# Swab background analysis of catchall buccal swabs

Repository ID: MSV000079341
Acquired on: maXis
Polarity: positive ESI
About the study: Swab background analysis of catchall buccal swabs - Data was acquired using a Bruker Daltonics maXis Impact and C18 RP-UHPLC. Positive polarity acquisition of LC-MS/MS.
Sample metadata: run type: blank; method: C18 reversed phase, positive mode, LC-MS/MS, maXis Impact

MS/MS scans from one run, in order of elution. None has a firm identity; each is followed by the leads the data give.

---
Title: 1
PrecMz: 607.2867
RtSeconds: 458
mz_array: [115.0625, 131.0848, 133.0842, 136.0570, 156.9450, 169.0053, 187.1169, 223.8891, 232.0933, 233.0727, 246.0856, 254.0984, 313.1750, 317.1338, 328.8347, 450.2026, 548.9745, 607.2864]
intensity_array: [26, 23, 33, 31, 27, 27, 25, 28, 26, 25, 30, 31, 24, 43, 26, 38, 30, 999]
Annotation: Tentative composition C33H44NaO9+. This ion alone may not settle the call.

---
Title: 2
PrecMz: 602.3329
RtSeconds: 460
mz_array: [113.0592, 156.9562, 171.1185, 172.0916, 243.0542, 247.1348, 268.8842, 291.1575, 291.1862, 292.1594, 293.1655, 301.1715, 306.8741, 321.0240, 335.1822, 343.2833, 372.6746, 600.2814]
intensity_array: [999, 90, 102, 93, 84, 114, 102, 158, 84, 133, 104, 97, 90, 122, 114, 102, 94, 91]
label: ["C6H9O2+", null, "C13H15+", null, null, "C15H19O3+", null, "C17H23O4+", null, null, null, null, null, "C14H9O9+", "C19H27O5+", "C20H39O4+", null, null]
Annotation: C33H48NO9+; most likely C33H44O9 as [M+NH4]+. No structure assigned. Likely class: Benzene and substituted derivatives.
Candidates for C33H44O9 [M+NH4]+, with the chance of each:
C=C(C)C(=O)OCCOCCOCCOc1ccc(C(C)(C)c2ccc(OCCOCCOC(=O)C(=C)C)cc2)cc1 (0.38)
not listed (0.62)

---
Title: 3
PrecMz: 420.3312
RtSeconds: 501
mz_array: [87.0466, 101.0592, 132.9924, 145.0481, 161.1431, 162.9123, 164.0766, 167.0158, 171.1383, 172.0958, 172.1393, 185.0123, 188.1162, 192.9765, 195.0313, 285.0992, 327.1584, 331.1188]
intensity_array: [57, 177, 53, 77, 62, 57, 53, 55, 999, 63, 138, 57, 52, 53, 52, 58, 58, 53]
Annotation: Tentative formulas, best first: C22H46NO6+ (46% of fragment height).

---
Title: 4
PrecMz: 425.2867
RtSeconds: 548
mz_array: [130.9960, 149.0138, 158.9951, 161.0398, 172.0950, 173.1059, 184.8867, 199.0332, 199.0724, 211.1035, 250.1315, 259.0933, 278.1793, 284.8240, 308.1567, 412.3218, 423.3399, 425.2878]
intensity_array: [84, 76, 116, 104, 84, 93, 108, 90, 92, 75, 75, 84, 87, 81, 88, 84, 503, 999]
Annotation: Not annotated.

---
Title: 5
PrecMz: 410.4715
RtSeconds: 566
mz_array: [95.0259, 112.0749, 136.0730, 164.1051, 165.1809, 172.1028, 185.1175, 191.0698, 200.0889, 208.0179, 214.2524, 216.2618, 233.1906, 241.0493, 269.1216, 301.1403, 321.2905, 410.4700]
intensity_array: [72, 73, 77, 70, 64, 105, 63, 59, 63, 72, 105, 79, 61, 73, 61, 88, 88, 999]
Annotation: Tentative composition C28H60N+.
